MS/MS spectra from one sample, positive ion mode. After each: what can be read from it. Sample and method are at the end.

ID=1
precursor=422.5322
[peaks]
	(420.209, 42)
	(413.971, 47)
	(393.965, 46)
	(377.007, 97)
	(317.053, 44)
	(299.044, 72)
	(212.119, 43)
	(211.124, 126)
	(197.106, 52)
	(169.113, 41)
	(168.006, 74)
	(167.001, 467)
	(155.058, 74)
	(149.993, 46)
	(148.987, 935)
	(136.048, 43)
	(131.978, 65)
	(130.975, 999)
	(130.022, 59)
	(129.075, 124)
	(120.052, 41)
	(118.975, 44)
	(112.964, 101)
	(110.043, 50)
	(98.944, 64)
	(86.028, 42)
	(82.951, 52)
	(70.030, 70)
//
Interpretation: Likely inorganic or metal-containing ion. Estimated probability 0.80. It comes off at 74 s.

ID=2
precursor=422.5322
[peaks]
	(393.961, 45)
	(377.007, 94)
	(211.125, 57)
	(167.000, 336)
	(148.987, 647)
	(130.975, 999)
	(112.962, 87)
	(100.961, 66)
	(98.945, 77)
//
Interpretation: Likely inorganic or metal-containing ion. Estimated probability 0.80. It comes off at 2 s.

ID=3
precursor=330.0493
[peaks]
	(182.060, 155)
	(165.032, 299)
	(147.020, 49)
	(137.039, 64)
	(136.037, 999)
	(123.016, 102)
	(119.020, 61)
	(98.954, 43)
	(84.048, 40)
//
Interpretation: Ranked ion formulas (unconfirmed): C11H13N3O7P+ (score 0.58, explains 60%); C12H13ClN3O6+ (score 0.15, explains 60%). The first would be C11H12N3O7P as [M+H]+. It comes off at 21 s.

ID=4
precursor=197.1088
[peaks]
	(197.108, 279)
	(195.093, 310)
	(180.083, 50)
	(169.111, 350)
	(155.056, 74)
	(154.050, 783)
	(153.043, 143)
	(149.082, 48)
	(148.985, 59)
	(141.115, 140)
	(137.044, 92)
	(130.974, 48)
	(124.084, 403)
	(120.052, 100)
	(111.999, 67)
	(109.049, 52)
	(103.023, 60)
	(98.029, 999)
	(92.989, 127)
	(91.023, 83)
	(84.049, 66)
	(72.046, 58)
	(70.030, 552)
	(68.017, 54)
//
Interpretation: No confident match or formula. It comes off at 61 s.

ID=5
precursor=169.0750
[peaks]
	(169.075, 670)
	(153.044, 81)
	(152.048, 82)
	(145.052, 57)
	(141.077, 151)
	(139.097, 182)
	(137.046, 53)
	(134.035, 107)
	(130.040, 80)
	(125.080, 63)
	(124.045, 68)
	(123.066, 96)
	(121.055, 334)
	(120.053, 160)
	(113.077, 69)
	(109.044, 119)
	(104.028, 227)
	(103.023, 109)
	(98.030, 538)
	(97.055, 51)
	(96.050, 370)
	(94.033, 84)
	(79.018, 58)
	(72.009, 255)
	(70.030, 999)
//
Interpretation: No confident match or formula. It comes off at 38 s.

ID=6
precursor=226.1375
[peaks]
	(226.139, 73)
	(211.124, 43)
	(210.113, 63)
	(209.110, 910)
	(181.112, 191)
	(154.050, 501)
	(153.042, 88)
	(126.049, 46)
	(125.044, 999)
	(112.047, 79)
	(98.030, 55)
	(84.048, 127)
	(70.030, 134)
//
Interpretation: Neutral losses: NH3 to 209.110. It comes off at 16 s.

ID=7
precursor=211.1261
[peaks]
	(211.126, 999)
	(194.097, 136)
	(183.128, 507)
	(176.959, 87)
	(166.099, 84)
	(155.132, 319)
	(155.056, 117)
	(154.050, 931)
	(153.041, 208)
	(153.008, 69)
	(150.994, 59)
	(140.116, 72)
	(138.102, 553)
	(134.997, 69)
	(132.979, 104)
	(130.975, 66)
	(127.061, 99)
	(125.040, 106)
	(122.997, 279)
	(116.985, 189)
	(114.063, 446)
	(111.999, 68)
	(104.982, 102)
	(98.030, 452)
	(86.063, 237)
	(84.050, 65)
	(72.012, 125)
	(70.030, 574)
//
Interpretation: Not annotated. It comes off at 92 s.

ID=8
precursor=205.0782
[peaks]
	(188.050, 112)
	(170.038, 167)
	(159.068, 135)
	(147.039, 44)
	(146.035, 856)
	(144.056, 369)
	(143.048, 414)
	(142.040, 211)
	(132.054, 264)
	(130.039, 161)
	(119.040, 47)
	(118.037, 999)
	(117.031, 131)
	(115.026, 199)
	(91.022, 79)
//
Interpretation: Neutral losses: NH3 to 188.050. It comes off at 52 s.

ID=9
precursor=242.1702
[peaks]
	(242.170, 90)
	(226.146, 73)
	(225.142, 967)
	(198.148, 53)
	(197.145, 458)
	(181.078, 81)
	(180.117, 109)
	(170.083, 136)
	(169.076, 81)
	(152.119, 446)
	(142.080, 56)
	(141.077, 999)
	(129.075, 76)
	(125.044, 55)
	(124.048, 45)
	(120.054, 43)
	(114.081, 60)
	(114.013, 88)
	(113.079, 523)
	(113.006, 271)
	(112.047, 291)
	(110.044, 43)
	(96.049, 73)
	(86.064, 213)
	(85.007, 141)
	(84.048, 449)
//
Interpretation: Neutral losses: NH3 to 225.142. It comes off at 40 s.

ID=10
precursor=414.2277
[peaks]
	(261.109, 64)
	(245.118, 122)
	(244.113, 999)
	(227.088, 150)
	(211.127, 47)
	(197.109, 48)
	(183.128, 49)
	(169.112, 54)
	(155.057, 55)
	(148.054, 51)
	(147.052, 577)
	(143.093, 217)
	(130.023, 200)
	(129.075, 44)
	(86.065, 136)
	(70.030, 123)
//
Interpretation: Probably not a sample metabolite as such: magnesium adduct ion, MgC18H36N3O4S+. Estimated probability 0.63. It comes off at 98 s.

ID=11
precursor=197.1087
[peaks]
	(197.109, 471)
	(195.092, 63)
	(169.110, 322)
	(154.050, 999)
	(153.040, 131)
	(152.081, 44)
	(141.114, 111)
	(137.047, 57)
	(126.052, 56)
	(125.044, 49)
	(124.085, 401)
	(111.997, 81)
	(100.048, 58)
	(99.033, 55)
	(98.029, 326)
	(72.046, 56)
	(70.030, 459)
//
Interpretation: No annotation. It comes off at 10 s.

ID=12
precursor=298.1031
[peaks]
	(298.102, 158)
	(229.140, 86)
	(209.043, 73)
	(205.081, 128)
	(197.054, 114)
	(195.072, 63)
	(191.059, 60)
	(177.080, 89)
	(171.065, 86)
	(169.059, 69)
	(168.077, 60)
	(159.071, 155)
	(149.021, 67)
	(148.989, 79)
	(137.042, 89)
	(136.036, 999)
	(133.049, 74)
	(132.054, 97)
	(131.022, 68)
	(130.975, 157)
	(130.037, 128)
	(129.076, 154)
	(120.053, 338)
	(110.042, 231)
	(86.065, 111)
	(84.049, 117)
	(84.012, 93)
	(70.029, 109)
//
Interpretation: Small ions: 171.065 C8H11O4+, 70.029 C3H4NO+. It comes off at 87 s.

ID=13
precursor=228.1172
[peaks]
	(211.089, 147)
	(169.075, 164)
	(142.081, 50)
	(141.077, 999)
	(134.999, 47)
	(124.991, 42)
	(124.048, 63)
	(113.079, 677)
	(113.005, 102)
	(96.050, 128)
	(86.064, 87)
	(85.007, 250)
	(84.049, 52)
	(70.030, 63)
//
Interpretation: Neutral losses: NH3 to 211.089. It comes off at 46 s.

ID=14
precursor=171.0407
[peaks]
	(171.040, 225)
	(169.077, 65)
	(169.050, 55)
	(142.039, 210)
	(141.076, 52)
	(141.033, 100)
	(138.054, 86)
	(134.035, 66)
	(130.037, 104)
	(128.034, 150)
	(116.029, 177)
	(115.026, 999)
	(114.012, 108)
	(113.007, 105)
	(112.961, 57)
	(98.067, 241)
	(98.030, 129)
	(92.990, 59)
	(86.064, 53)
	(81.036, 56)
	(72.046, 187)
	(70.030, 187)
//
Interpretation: Neutral losses: HNCO to 128.034. Small ions: 128.034 C5H6NO3+. It comes off at 58 s.

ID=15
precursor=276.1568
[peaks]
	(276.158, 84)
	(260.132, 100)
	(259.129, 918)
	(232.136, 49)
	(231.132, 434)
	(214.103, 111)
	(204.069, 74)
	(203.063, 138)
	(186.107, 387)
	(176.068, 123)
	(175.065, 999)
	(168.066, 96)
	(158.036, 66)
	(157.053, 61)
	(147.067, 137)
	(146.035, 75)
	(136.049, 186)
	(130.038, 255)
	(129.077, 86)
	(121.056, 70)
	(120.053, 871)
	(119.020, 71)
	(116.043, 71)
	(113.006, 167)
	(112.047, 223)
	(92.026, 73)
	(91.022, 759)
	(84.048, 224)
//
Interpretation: Neutral losses: NH3 to 259.129. Small ions: 168.066 C8H10NO3+. It comes off at 47 s.

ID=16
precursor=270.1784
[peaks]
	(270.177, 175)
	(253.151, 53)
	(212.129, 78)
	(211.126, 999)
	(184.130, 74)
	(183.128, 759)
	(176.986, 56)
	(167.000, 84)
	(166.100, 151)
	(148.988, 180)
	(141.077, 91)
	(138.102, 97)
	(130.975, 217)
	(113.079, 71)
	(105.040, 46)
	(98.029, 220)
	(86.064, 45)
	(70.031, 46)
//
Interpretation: Unknown. It comes off at 43 s.

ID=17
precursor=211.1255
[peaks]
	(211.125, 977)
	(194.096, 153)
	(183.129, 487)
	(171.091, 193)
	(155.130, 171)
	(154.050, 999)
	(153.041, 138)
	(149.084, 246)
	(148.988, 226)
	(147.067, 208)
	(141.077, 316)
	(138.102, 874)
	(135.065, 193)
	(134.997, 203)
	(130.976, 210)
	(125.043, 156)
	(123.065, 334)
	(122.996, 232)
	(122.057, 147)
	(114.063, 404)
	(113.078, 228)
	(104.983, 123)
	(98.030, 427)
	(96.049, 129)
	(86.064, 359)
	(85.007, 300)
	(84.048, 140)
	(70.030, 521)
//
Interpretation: Unassigned. It comes off at 43 s.

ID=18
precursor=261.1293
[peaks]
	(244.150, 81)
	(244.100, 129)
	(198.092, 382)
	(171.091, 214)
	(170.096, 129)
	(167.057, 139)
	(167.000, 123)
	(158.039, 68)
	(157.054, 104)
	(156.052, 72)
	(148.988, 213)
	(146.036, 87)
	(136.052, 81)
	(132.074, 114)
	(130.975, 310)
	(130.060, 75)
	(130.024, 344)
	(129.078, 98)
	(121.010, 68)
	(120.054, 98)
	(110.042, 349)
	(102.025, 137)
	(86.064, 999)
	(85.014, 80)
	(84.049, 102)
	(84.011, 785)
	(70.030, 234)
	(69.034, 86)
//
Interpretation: Small ions: 69.034 C4H5O+. It comes off at 59 s.

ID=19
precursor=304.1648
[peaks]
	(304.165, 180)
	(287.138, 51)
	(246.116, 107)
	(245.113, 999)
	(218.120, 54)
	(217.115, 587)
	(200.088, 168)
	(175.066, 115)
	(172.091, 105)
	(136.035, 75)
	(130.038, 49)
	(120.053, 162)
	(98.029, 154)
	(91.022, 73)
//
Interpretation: Probably not a sample metabolite as such: magnesium adduct ion, MgC14H29O3Cl+. Estimated probability 0.91. It comes off at 63 s.

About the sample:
Organism: Staphylococcus sp.
Mass spectrometer: impact HD
This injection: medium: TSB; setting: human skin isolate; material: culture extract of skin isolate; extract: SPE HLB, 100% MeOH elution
Title: Human Skin Microbiome Isolates
